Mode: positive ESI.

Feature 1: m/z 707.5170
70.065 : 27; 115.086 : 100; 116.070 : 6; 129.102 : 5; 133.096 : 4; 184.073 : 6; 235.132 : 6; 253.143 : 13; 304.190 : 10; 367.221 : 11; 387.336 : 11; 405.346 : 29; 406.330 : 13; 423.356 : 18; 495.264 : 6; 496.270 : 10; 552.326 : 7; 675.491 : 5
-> Best ion formula, uncertain: C40H71N2O8+. It comes off at 1367 s.
Peak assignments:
- m/z 70.065 C4H8N+
- m/z 115.086 C5H11N2O+
- m/z 116.070 C5H10NO2+
- m/z 129.102 C6H13N2O+
- m/z 133.096 C5H13N2O2+
- m/z 235.132 C14H19O3+
- m/z 253.143 C14H21O4+
- m/z 304.190 C18H26NO3+
- m/z 367.221 C19H31N2O5+
- m/z 387.336 C25H43N2O+
- m/z 405.346 C25H45N2O2+
- m/z 406.330 C25H44NO3+
- m/z 423.356 C25H47N2O3+
- m/z 675.491 C39H67N2O7+

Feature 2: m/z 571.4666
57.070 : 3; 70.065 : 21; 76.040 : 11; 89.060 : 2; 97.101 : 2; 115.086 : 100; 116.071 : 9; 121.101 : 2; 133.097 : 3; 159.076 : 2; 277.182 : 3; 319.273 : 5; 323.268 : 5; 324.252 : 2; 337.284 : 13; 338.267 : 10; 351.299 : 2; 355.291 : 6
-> Small ions: 116.071 C5H10NO2+, 115.086 C5H11N2O+, 76.040 C2H6NO2+, 70.065 C4H8N+. Often a marker: 70.065 (proline immonium); isomers are possible. No formula scored well. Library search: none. It comes off at 1374 s.

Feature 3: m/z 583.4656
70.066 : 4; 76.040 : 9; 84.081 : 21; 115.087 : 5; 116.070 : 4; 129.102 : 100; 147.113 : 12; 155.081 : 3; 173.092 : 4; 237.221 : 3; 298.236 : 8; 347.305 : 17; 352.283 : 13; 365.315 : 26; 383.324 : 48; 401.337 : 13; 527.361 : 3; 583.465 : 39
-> Small ions: 147.113 C6H15N2O2+, 129.102 C6H13N2O+, 84.081 C5H10N+, 76.040 C2H6NO2+. Often a marker: 84.081 (lysine or pipecolate immonium); isomers are possible. No formula scored well. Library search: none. It comes off at 1380 s.

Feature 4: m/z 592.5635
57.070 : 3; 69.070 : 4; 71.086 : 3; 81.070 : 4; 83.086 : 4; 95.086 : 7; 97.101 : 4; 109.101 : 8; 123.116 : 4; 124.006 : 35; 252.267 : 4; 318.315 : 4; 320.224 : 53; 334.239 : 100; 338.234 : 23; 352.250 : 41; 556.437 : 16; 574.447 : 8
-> Best ion formula, uncertain: C38H74NO3+. Much of the strong signal is not assigned to this ion. It comes off at 1381 s.

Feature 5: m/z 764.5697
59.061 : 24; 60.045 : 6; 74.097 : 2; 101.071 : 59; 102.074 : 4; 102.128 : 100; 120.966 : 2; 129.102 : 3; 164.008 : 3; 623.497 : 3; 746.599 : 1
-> Small ions: 102.128 C6H16N+, 101.071 C4H9N2O+, 60.045 C2H6NO+, 59.061 C2H7N2+. No formula scored well. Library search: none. It comes off at 1384 s.

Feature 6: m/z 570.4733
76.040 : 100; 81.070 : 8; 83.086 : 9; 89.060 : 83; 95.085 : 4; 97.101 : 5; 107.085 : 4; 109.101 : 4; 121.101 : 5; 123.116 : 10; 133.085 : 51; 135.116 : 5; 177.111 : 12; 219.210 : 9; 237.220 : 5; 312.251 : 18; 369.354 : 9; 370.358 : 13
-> Small ions: 135.116 C10H15+, 133.085 C6H13O3+, 123.116 C9H15+, 89.060 C4H9O2+, 83.086 C6H11+, 81.070 C6H9+, 76.040 C2H6NO2+. Often a marker: 133.085 (polyethylene glycol unit), 89.060 (polyethylene glycol unit); isomers are possible. No formula scored well. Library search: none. It comes off at 1385 s.

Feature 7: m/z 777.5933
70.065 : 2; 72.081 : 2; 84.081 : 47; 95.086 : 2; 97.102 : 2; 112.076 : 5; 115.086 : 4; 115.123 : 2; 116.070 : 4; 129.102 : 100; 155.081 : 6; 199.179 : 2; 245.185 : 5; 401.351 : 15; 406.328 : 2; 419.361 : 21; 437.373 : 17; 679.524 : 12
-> Small ions: 129.102 C6H13N2O+, 84.081 C5H10N+. Often a marker: 84.081 (lysine or pipecolate immonium); isomers are possible. No formula scored well. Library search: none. It comes off at 1388 s.

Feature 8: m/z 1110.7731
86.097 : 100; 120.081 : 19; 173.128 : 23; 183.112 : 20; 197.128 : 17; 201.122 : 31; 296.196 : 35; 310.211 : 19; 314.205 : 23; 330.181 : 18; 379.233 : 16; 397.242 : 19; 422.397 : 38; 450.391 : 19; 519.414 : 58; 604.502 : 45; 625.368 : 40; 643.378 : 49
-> Small ions: 120.081 C8H10N+, 86.097 C5H12N+. Often a marker: 120.081 (phenylalanine immonium), 86.097 (leucine or isoleucine immonium); isomers are possible. No formula scored well. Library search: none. It comes off at 1389 s.

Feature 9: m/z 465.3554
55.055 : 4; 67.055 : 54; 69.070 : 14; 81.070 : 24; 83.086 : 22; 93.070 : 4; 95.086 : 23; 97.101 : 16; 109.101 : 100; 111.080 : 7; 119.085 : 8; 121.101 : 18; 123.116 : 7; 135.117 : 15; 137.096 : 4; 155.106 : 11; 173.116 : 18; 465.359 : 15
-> Ranked ion formulas (unconfirmed): C28H49O5+ (90% of fragment height). If right, neutral C28H48O5, [M+H]+. Under C28H49O5+: peaks explained: 173.116 C9H17O3+, 155.106 C9H15O2+, 135.117 C10H15+, 123.116 C9H15+, 121.101 C9H13+, 119.085 C9H11+, 111.080 C7H11O+, 109.101 C8H13+, 97.101 C7H13+, 95.086 C7H11+, 93.070 C7H9+, 83.086 C6H11+, 81.070 C6H9+, 69.070 C5H9+, 67.055 C5H7+. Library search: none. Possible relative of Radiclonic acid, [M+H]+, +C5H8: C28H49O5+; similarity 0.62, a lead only. It comes off at 1389 s.

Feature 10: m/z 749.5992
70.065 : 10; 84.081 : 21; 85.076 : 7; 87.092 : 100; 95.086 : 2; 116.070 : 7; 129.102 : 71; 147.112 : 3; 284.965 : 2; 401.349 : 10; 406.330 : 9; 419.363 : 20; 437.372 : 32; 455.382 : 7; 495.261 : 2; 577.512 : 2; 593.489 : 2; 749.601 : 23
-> Small ions: 129.102 C6H13N2O+, 116.070 C5H10NO2+, 87.092 C4H11N2+, 85.076 C4H9N2+, 84.081 C5H10N+, 70.065 C4H8N+. Often a marker: 84.081 (lysine or pipecolate immonium); isomers are possible. Ranked ion formulas (unconfirmed): C44H81N2O7+ (90% of fragment height). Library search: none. It comes off at 1399 s.

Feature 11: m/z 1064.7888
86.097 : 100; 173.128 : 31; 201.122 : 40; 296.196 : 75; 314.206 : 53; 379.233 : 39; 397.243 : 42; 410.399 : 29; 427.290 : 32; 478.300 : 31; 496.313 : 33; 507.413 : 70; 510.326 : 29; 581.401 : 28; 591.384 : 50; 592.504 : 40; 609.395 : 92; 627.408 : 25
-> Small ions: 86.097 C5H12N+. Often a marker: 86.097 (leucine or isoleucine immonium); isomers are possible. No formula scored well. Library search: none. It comes off at 1401 s.

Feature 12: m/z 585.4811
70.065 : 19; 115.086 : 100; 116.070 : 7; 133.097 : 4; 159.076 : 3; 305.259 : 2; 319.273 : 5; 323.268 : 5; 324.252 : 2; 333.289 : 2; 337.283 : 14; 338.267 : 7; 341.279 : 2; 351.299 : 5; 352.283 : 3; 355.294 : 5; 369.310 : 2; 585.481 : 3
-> Ranked ion formulas (unconfirmed): C33H65N2O6+ (93% of fragment height). Under C33H65N2O6+: fragment formulas: 355.294 C20H39N2O3+, 338.267 C20H36NO3+, 337.283 C20H37N2O2+, 323.268 C19H35N2O2+, 319.273 C20H35N2O+, 133.097 C5H13N2O2+, 116.070 C5H10NO2+, 115.086 C5H11N2O+, 70.065 C4H8N+. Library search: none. It comes off at 1408 s.

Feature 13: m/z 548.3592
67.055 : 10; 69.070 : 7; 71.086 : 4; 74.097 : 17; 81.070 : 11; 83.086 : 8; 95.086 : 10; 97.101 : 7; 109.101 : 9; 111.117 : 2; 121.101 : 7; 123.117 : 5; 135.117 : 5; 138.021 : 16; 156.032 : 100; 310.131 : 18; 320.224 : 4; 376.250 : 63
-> Small ions: 123.117 C9H15+, 121.101 C9H13+, 109.101 C8H13+, 97.101 C7H13+, 95.086 C7H11+, 83.086 C6H11+, 81.070 C6H9+, 74.097 C4H12N+, 69.070 C5H9+, 67.055 C5H7+. Ranked ion formulas (unconfirmed): C28H54NO7S+ (90% of fragment height). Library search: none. It comes off at 1414 s.

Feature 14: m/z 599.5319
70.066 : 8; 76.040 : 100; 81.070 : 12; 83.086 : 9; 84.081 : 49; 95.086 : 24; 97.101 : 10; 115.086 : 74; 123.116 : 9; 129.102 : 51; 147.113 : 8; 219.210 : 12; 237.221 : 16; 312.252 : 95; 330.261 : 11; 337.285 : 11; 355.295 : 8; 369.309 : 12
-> [M+NH4]+ of C35H67NO5; a weak lead is CCCCCCCCCCCCCCC(CC(=O)NCC(=O)O)OC(=O)CCCCCCCCCCCCC(C)C or something close to it. It comes off at 1416 s.
Peak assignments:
- m/z 70.066 C4H8N+
- m/z 76.040 C2H6NO2+
- m/z 81.070 C6H9+
- m/z 83.086 C6H11+
- m/z 84.081 C5H10N+
- m/z 95.086 C7H11+
- m/z 97.101 C7H13+
- m/z 115.086 C5H11N2O+
- m/z 123.116 C9H15+
- m/z 129.102 C6H13N2O+
- m/z 147.113 C6H15N2O2+
- m/z 219.210 C16H27+
- m/z 237.221 C16H29O+
- m/z 312.252 C18H34NO3+
- m/z 355.295 C20H39N2O3+
Structure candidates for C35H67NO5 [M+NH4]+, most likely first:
- 2-(8-heptadecanoyloxyhexadecanoylamino)acetic acid, CCCCCCCCCCCCCCCCC(=O)OC(CCCCCCCC)CCCCCCC(=O)NCC(=O)O: 0.14
- CCCCCCCCCCCCCCCCC(=O)OC(CCCCCCCCCCCCC)CC(=O)NCC(=O)O (in silico): 0.06
- CCCCCCCCCCCCCCC(CC(=O)NCC(=O)O)OC(=O)CCCCCCCCCCCCC(C)C: 0.04
- something else: 0.76

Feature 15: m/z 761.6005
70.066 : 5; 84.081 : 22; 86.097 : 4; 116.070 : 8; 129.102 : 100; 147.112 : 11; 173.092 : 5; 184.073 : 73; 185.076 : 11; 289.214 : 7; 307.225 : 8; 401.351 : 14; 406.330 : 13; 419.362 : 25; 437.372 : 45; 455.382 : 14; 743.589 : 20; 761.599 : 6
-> Small ions: 147.112 C6H15N2O2+, 129.102 C6H13N2O+, 116.070 C5H10NO2+, 84.081 C5H10N+. Often a marker: 84.081 (lysine or pipecolate immonium); isomers are possible. No formula scored well. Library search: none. It comes off at 1425 s.

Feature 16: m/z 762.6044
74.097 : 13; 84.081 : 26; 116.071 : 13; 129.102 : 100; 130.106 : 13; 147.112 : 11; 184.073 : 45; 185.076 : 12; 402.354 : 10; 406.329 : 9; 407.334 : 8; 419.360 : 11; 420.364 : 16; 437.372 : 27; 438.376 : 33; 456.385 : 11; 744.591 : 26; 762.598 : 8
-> Small ions: 147.112 C6H15N2O2+, 129.102 C6H13N2O+, 116.071 C5H10NO2+, 84.081 C5H10N+, 74.097 C4H12N+. Often a marker: 84.081 (lysine or pipecolate immonium); isomers are possible. No formula scored well. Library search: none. It comes off at 1432 s.

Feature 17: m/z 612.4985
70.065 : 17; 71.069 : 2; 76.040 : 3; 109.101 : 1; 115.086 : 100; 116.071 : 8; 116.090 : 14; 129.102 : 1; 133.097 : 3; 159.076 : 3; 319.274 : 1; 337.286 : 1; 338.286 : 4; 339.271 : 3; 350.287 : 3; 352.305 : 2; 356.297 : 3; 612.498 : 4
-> Small ions: 116.071 C5H10NO2+, 115.086 C5H11N2O+, 70.065 C4H8N+. Often a marker: 70.065 (proline immonium); isomers are possible. No formula scored well. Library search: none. It comes off at 1434 s.

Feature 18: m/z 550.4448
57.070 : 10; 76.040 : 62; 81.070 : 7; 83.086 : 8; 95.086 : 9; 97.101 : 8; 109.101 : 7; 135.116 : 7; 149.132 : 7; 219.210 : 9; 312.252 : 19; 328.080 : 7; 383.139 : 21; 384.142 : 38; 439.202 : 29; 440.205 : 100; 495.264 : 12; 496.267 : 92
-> Small ions: 149.132 C11H17+, 135.116 C10H15+, 109.101 C8H13+, 97.101 C7H13+, 95.086 C7H11+, 83.086 C6H11+, 81.070 C6H9+, 76.040 C2H6NO2+, 57.070 C4H9+. No formula scored well. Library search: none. It comes off at 1450 s.

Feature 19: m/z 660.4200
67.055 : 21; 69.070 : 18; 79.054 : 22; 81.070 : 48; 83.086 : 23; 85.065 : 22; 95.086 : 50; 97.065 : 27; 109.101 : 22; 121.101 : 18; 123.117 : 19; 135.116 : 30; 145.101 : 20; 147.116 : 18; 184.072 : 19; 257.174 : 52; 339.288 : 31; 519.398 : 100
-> Best ion formula, uncertain: C36H63KNO7+. Another ion of the same compound would help confirm this. It comes off at 1457 s.
Peak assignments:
- m/z 67.055 C5H7+
- m/z 69.070 C5H9+
- m/z 79.054 C6H7+
- m/z 81.070 C6H9+
- m/z 83.086 C6H11+
- m/z 85.065 C5H9O+
- m/z 95.086 C7H11+
- m/z 97.065 C6H9O+
- m/z 109.101 C8H13+
- m/z 121.101 C9H13+
- m/z 123.117 C9H15+
- m/z 135.116 C10H15+
- m/z 145.101 C11H13+
- m/z 147.116 C11H15+
- m/z 184.072 C9H12O4+•
- m/z 257.174 C14H25O4+
- m/z 339.288 C21H39O3+

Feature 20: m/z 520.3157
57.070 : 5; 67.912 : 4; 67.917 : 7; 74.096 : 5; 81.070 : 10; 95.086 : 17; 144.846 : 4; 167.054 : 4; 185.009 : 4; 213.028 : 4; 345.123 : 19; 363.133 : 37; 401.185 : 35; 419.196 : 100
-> Small ions: 95.086 C7H11+, 81.070 C6H9+, 74.096 C4H12N+, 57.070 C4H9+. No formula scored well. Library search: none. It comes off at 1457 s.

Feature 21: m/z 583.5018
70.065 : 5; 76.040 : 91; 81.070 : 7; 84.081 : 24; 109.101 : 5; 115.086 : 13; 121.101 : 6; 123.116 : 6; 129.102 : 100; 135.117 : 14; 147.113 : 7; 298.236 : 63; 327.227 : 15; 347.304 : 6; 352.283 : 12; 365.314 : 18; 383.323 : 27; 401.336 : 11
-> [M+H]+ of C34H66N2O5; a weak lead is 5-amino-2-(9-dodecanoyloxyheptadecanoylamino)pentanoic acid, CCCCCCCCCCCC(=O)OC(CCCCCCCC)CCCCCCCC(=O)NC(CCCN)C(=O)O or something close to it. Likely class: Carboxylic acids and derivatives. It comes off at 1469 s.
Peak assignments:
- m/z 70.065 C4H8N+
- m/z 76.040 C2H6NO2+
- m/z 81.070 C6H9+
- m/z 84.081 C5H10N+
- m/z 109.101 C8H13+
- m/z 115.086 C5H11N2O+
- m/z 121.101 C9H13+
- m/z 123.116 C9H15+
- m/z 129.102 C6H13N2O+
- m/z 135.117 C10H15+
- m/z 147.113 C6H15N2O2+
- m/z 298.236 C17H32NO3+
- m/z 327.227 C17H31N2O4+
- m/z 401.336 C22H45N2O4+

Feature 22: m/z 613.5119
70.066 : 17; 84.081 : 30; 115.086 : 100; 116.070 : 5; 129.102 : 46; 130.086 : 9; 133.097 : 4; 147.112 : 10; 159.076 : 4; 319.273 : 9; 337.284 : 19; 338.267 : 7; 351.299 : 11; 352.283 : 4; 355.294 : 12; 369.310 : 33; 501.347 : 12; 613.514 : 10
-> Ion C35H69N2O6+, likely [M+H]+ of C35H68N2O6; structure open. It comes off at 1474 s.
Peak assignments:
- m/z 70.066 C4H8N+
- m/z 84.081 C5H10N+
- m/z 115.086 C5H11N2O+
- m/z 116.070 C5H10NO2+
- m/z 129.102 C6H13N2O+
- m/z 130.086 C6H12NO2+
- m/z 133.097 C5H13N2O2+
- m/z 147.112 C6H15N2O2+
- m/z 159.076 C6H11N2O3+
- m/z 319.273 C20H35N2O+
- m/z 337.284 C20H37N2O2+
- m/z 338.267 C20H36NO3+
- m/z 351.299 C21H39N2O2+
- m/z 352.283 C21H38NO3+
- m/z 355.294 C20H39N2O3+
- m/z 369.310 C21H41N2O3+
- m/z 613.514 C35H69N2O6+ precursor

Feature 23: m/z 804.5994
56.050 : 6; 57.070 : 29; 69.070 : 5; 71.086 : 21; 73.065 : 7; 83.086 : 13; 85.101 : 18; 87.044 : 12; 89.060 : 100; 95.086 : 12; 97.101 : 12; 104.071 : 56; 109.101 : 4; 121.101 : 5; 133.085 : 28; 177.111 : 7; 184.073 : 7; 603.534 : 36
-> Best ion formula, uncertain: C40H86NO14+. Likely class: Organooxygen compounds. It comes off at 1478 s.
Peak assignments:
- m/z 57.070 C4H9+
- m/z 69.070 C5H9+
- m/z 71.086 C5H11+
- m/z 73.065 C4H9O+
- m/z 83.086 C6H11+
- m/z 85.101 C6H13+
- m/z 87.044 C4H7O2+
- m/z 89.060 C4H9O2+
- m/z 95.086 C7H11+
- m/z 97.101 C7H13+
- m/z 109.101 C8H13+
- m/z 121.101 C9H13+
- m/z 133.085 C6H13O3+
- m/z 177.111 C8H17O4+

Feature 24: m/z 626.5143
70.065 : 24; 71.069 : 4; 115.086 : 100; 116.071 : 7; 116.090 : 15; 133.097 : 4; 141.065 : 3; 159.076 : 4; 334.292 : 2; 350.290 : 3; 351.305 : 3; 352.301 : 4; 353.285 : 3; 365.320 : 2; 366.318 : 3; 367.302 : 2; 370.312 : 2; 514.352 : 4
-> Ion C36H69N2O6+, likely [M+H]+ of C36H68N2O6; structure open. Likely class: Carboxylic acids and derivatives. What was isolated is the M+1 isotope of that ion. It comes off at 1484 s.

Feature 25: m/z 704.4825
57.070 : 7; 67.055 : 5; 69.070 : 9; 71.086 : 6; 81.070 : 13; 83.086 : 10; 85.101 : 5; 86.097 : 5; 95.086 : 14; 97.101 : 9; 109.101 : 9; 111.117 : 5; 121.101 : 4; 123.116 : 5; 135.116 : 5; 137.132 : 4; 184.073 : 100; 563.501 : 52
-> A weak lead: PS 31:0, C37H72NO10P, [M+H-H2O]+. It comes off at 1487 s.
Peak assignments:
- m/z 57.070 C4H9+
- m/z 67.055 C5H7+
- m/z 69.070 C5H9+
- m/z 71.086 C5H11+
- m/z 81.070 C6H9+
- m/z 83.086 C6H11+
- m/z 85.101 C6H13+
- m/z 86.097 C5H12N+
- m/z 95.086 C7H11+
- m/z 97.101 C7H13+
- m/z 109.101 C8H13+
- m/z 111.117 C8H15+
- m/z 121.101 C9H13+
- m/z 123.116 C9H15+
- m/z 135.116 C10H15+
- m/z 184.073 C5H15NO4P+
- m/z 563.501 C36H67O4+

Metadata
Sample origin: Vibrio lentus
Instrument: Q Exactive Plus
Preparation in this study: Bacterial metabolite extracts analysed on a Q Exactive Plus LC-MS/MS.
Study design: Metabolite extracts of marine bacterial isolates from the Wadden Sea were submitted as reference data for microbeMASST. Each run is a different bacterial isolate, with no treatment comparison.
Material: bacterial metabolite extract
Setting: Wadden Sea isolate
Data set: microbeMASST submission MPI Bremen
Tags: Bacteria, Metabolite extract
Accession: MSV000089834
